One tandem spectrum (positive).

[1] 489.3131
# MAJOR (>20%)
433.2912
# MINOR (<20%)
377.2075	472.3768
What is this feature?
Ion formula C29H46O4P+; adduct and structure open. This scan alone may not settle the call. Some main peaks are unassigned, so the spectrum may be mixed. Retention time: 1870 s.

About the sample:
Species: Homo sapiens
MS platform: LTQ Orbitrap Velos
Method: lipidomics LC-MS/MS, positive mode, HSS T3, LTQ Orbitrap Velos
Treatment: mock infection (no virus)
Time: 36 h
Material: primary lung fibroblasts
Study: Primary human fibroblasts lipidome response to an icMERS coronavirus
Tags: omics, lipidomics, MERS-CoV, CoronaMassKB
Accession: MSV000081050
